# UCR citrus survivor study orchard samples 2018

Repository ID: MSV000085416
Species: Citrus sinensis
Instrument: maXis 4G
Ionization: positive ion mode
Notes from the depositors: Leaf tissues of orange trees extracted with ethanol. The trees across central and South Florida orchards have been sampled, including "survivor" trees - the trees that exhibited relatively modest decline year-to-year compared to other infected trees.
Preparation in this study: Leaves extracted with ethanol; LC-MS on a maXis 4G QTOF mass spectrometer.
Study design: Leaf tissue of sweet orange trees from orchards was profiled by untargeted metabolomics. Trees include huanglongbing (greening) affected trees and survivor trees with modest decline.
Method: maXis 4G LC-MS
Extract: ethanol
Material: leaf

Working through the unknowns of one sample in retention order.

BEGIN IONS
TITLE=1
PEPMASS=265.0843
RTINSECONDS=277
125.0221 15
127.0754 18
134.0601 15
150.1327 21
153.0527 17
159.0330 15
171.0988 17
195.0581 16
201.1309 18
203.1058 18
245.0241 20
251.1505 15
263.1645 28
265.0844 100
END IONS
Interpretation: Small ions: 127.0754 C7H11O2+.

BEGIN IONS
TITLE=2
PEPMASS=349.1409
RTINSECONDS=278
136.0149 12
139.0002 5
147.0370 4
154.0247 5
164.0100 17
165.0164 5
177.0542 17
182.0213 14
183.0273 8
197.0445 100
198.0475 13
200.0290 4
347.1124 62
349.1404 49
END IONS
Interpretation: Best ion formula, uncertain: C20H22NaO4+. This ion alone may not settle the call. Some main peaks are unassigned, so the spectrum may be mixed.

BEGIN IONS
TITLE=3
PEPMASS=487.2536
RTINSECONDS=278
85.0291 11 C4H5O2+
95.0868 7
121.1006 7 C9H13+
203.1818 15
217.0514 7
221.1922 13
229.0863 18 C14H13O3+
239.2018 34
243.1018 11 C15H15O3+
257.1490 8
259.0963 100 C15H15O4+
260.0984 11
485.2460 7
487.2505 15
END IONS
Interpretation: Best ion formula, uncertain: C24H39O10+. A better scan would help confirm this. Estimated probability 0.81.

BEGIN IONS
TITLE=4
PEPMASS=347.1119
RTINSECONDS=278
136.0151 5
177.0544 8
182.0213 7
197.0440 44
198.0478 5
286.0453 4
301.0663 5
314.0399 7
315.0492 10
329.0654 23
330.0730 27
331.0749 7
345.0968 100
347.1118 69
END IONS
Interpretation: Best ion formula, uncertain: C18H19O7+.

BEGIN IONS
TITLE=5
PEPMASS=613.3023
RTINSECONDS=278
112.1122 10 C7H14N+
120.0818 39
146.0972 13 C10H12N+
167.1170 26 C9H15N2O+
236.1111 11
242.1181 10 C15H16NO2+
259.1784 11
265.0841 12 C15H11N3O2+•
282.1130 13 C17H16NO3+
303.0865 13
369.0922 9
570.2621 21
571.2618 14
613.3026 100 precursor
END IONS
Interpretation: Ion C35H41N4O6+, likely [M+H]+ of C35H40N4O6; structure open. Estimated probability 0.75.

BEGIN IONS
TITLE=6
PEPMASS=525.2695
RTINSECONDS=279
121.1035 8
133.0993 11
137.0958 26 C9H13O+
145.0474 6
149.1337 9
175.1473 16 C13H19+
189.1274 6 C13H17O+
259.2044 26 C18H27O+
265.0862 38 C17H13O3+
267.1008 9 C17H15O3+
275.2048 6
277.2167 100 C18H29O2+
278.2185 30
281.0776 22
END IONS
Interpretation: Best ion formula, uncertain: C27H41O10+. Estimated probability 0.61.

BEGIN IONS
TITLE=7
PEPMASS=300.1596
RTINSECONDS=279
109.1012 18 C8H13+
123.1174 42 C9H15+
135.0439 61 C8H7O2+
135.1152 14
137.0576 13
175.0394 42 C10H7O3+
178.0509 100
179.0517 19
227.1441 14
230.0836 12
232.0993 14
233.0958 12 C17H13O+
244.0961 27 C14H14NO3+
300.1625 39 precursor
END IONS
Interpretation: Ion C18H22NO3+, likely [M+H]+ of C18H21NO3; structure open. Estimated probability 0.81.

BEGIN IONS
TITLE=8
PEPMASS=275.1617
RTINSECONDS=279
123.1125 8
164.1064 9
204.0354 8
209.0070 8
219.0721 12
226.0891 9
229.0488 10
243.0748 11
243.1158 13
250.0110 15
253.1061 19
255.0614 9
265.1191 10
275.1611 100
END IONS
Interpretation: Ion formula C15H24NaO3+; adduct and structure open. This ion alone may not settle the call.

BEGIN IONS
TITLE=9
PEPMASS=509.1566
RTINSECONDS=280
107.0854 4
133.0997 3
176.0667 4
251.0683 55 C14H12NaO3+
251.1214 8
265.0796 6
267.0980 6 C15H16NaO3+
269.0856 10
270.0767 7
281.0787 100 C15H14NaO4+
282.0791 22
299.0894 18 C15H16NaO5+
506.1492 4
507.2443 7
END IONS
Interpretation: Ion C29H26NaO7+, likely [M+Na]+ of C29H26O7; structure open. A better scan would help confirm this. Estimated probability 0.86.

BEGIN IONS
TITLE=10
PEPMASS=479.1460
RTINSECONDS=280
79.0557 6
135.0446 6 C8H7O2+
147.0861 6
211.0628 6
233.1519 6
237.1450 5
244.0600 20
251.0678 100 C14H12NaO3+
252.0696 24
269.0813 31 C16H13O4+
272.0515 11
343.0920 6
477.2230 5
477.2937 6
END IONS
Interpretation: Ion formula C28H24NaO6+; adduct and structure open. A better scan would help confirm this. Estimated probability 0.92.

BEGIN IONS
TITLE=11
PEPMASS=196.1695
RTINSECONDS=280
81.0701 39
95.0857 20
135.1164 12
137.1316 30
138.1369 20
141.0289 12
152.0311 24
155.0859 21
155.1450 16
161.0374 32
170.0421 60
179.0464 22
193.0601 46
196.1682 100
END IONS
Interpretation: Best ion formula, uncertain: C12H22NO+. Some main peaks are unassigned, so the spectrum may be mixed.

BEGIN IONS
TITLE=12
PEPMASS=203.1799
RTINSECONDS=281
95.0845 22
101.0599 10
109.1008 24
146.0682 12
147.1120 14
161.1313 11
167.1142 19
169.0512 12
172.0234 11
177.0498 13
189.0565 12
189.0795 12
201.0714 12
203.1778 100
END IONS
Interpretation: Best ion formula, uncertain: C15H23+.

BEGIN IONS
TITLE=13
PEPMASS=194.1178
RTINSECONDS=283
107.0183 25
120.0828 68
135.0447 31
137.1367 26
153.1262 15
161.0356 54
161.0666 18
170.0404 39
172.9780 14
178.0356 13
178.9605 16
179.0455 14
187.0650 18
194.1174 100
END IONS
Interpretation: Best ion formula, uncertain: C11H16NO2+. Some main peaks are unassigned, so the spectrum may be mixed.

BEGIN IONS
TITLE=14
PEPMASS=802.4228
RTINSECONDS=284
373.2150 2
378.2160 1
409.6930 1
477.2290 2
491.2949 2
575.3297 2
629.3019 2
646.3586 2
661.3428 4
703.3912 3
704.3954 1
774.4250 9 C38H57N9NaO7+
775.4346 5
802.4226 100 precursor
END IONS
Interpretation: Ion C39H57N9NaO8+, likely [M+Na]+ of C39H57N9O8; structure open. This ion alone may not settle the call. Estimated probability 0.78.

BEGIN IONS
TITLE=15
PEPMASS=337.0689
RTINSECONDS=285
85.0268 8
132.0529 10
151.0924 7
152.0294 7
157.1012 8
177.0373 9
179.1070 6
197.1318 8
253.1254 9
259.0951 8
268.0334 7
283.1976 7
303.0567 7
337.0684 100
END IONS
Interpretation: Best ion formula, uncertain: C17H14NaO6+. A better scan would help confirm this.
